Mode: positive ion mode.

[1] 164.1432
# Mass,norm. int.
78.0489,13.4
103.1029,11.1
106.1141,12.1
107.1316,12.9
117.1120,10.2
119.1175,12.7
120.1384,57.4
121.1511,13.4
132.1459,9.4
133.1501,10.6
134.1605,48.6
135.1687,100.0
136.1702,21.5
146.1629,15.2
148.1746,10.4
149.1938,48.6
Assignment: Tentative composition C11H18N+. This scan alone may not settle the call. Some main peaks are unassigned, so the spectrum may be mixed. Eluted at 595 s.

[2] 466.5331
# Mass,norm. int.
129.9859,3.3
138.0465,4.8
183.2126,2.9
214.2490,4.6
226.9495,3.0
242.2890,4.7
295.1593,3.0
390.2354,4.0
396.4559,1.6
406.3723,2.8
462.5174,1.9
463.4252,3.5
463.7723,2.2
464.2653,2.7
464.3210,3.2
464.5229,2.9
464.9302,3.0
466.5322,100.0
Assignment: Tentative composition C32H68N+. This scan alone may not settle the call. Eluted at 574 s.

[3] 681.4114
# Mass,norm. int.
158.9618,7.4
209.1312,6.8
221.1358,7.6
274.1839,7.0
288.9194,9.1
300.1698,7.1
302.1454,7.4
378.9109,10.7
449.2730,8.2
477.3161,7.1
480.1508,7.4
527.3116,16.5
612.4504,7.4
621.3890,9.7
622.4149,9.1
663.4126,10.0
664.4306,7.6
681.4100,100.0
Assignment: Losses from the precursor: C2H4O2 to 621.3890. Tentative composition C42H58NaO6+. Another ion of the same compound would help confirm this. Eluted at 476 s.

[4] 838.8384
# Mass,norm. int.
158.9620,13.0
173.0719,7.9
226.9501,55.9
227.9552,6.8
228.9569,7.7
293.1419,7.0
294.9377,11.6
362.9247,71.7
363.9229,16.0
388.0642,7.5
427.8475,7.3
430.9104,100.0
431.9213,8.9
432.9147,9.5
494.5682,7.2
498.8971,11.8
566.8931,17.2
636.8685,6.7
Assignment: Probably not a sample metabolite as such: salt cluster ion, C12H8O20F6Na11+. This scan alone may not settle the call. Confidence 0.91. Eluted at 619 s.

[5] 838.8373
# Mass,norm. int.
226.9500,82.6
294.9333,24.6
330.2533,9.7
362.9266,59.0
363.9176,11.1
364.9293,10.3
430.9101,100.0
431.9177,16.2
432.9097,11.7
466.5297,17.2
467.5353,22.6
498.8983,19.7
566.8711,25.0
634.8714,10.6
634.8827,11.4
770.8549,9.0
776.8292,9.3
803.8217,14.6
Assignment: Probably not a sample metabolite as such: salt cluster ion, C12H12O24Na13+. This scan alone may not settle the call. Confidence 0.66. Eluted at 582 s.

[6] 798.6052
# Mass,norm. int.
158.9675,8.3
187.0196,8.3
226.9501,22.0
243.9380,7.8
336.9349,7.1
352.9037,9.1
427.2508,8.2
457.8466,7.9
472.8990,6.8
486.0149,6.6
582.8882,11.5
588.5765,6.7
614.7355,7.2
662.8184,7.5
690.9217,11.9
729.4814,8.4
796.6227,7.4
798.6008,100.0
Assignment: Tentative composition C43H85NNaO10+. Another ion of the same compound would help confirm this. Eluted at 619 s.

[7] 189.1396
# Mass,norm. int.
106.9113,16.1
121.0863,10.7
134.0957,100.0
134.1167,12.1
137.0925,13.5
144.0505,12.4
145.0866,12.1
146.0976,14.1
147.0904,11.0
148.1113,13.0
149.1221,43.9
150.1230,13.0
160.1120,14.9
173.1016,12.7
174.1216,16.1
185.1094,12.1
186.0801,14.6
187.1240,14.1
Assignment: Tentative composition C12H17N2+. This scan alone may not settle the call. Some main peaks are unassigned, so the spectrum may be mixed. Eluted at 589 s.

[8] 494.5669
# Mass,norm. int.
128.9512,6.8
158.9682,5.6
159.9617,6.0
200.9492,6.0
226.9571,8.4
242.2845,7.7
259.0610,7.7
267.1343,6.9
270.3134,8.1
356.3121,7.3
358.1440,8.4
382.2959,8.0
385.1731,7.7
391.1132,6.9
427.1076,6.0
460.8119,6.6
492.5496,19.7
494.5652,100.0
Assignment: Assigned ions: 270.3134 C18H40N+, 242.2845 C16H36N+. Tentative composition C34H72N+. Eluted at 614 s.

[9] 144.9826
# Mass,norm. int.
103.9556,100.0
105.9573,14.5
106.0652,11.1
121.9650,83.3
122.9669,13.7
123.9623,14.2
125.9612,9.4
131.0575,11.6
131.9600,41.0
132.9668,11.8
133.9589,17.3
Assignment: Reads as inorganic or metal-containing ion. Confidence 0.80. Eluted at 633 s.

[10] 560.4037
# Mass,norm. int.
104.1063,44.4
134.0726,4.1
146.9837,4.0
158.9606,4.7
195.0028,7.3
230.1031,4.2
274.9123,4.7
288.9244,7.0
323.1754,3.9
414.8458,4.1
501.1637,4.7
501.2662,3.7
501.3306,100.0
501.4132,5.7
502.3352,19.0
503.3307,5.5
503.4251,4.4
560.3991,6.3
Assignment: Losses from the precursor: C3H9N to 501.3306. Fragments: 501.3306 C25H51NaO6P+, 104.1063 C5H14NO+. Probably LPC O-20:0, C28H60NO6P, as [M+Na]+. Confidence 0.72. Eluted at 455 s.

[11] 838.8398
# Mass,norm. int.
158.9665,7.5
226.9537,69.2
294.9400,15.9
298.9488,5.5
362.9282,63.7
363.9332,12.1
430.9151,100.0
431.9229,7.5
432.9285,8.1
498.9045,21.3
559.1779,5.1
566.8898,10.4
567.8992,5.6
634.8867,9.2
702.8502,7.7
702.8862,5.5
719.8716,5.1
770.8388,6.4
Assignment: Probably not a sample metabolite as such: salt cluster ion, C12H12O24Na13+. Confidence 0.71. Eluted at 650 s.

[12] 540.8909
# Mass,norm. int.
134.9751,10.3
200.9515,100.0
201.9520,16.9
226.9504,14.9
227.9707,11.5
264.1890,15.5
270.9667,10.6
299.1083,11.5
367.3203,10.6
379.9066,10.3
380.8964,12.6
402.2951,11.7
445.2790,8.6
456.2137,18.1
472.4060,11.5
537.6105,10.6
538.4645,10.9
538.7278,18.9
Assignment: Reads as inorganic or metal-containing ion. This scan alone may not settle the call. Confidence 0.70. Eluted at 532 s.

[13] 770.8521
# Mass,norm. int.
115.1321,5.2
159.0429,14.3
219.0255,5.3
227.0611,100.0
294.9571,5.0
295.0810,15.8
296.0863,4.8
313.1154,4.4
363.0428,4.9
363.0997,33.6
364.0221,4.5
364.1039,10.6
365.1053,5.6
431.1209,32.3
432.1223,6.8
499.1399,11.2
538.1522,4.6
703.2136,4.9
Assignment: Probably not a sample metabolite as such: salt cluster ion, C11H7O18F6Na10+. This scan alone may not settle the call. Confidence 0.88. Eluted at 595 s.

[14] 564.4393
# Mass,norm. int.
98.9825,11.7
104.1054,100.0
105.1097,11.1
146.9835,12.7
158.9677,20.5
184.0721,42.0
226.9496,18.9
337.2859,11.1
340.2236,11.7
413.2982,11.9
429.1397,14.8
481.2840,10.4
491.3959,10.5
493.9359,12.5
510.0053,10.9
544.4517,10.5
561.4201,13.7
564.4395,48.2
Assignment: Main product ions: 413.2982 C20H46O6P+, 184.0721 C5H15NO4P+, 146.9835 C4H4O4P+, 104.1054 C5H14NO+. Tentative composition C30H63NO6P+. Confidence 0.68. Eluted at 463 s.

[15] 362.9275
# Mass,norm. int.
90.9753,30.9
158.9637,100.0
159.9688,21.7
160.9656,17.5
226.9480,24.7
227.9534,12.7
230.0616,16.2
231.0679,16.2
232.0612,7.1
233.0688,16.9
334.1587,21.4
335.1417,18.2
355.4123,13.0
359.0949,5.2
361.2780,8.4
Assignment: Reads as inorganic or metal-containing ion. This scan alone may not settle the call. Confidence 0.62. Eluted at 588 s.

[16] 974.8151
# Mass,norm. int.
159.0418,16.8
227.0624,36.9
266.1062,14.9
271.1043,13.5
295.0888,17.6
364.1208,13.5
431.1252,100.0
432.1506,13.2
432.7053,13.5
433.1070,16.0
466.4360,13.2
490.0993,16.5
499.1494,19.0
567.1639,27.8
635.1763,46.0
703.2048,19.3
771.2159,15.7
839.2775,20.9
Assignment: Peaks explained: 466.4360 C33H56N+, 159.0418 C10H7O2+. Tentative composition C63H108NO6+. Eluted at 595 s.

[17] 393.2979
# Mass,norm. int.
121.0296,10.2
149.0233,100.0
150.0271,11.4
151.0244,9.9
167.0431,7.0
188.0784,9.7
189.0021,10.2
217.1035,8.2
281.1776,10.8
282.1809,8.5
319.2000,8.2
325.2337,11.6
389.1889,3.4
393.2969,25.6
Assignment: Losses from the precursor: C5H8 to 325.2337. Ion formula C22H42NaO4+; adduct and structure open. This scan alone may not settle the call. Eluted at 553 s.

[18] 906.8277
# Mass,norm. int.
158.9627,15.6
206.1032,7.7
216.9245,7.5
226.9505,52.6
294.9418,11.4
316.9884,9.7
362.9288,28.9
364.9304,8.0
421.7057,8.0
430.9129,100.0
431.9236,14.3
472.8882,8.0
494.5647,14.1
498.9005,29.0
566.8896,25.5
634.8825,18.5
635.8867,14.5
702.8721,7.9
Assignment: Probably not a sample metabolite as such: salt cluster ion, C13H13O26Na14+. This scan alone may not settle the call. Confidence 0.88. Eluted at 632 s.

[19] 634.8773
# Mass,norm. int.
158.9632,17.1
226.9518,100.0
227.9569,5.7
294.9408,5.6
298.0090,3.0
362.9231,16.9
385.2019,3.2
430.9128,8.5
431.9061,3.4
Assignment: Reads as inorganic or metal-containing ion. Confidence 0.80. Eluted at 624 s.

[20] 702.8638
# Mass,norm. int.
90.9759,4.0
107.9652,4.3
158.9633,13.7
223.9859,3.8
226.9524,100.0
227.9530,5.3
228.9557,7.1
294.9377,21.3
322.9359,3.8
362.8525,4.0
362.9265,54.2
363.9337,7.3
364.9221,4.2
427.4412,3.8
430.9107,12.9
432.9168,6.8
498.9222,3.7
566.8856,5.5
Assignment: Probably not a sample metabolite as such: salt cluster ion, C7H14O21P2Na9+. Confidence 0.82. Eluted at 611 s.

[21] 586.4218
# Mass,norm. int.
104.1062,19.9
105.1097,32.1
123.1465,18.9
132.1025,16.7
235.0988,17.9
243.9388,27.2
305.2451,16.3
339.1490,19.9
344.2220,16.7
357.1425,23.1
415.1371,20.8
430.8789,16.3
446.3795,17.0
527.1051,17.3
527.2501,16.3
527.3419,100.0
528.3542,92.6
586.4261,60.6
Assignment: Losses from the precursor: C3H9N to 527.3419. Tentative composition C30H62NNaO6P+. Another ion of the same compound would help confirm this. Eluted at 462 s.

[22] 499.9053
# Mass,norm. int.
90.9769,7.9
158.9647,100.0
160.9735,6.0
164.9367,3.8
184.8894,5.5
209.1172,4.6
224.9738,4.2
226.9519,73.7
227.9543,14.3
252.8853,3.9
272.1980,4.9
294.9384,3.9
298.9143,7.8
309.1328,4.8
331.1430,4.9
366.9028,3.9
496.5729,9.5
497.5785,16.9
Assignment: Reads as inorganic or metal-containing ion. Confidence 0.80. Eluted at 638 s.

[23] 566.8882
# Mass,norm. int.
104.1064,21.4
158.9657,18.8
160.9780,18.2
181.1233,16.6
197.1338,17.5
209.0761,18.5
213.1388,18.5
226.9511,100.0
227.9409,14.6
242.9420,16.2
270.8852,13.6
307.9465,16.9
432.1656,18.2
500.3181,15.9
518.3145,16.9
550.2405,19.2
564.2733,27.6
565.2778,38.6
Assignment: Probably not a sample metabolite as such: salt cluster ion, C8O8F12Na5+. This scan alone may not settle the call. Confidence 0.84. Eluted at 518 s.

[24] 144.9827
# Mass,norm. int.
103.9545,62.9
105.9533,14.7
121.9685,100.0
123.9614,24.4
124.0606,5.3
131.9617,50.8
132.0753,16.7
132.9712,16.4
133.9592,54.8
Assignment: Reads as inorganic or metal-containing ion. Confidence 0.80. Eluted at 602 s.

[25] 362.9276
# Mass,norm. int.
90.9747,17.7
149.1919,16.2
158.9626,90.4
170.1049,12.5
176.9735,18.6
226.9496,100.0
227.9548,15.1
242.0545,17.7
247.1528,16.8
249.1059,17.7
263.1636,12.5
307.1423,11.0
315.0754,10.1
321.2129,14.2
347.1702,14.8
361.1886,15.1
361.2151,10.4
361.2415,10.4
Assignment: Reads as inorganic or metal-containing ion. This scan alone may not settle the call. Confidence 0.74. Eluted at 547 s.

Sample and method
Source given for the study: Scleractinia
MS platform: maXis
Preparation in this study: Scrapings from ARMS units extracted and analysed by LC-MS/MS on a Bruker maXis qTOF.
Run details: setting: coral reef with pH gradient, Papua New Guinea; material: ARMS unit scrapings; method: maXis qTOF LC-MS
Title: Papua New Guinea pH gradient ARMS
Keywords: marine, coral, ARMS
MassIVE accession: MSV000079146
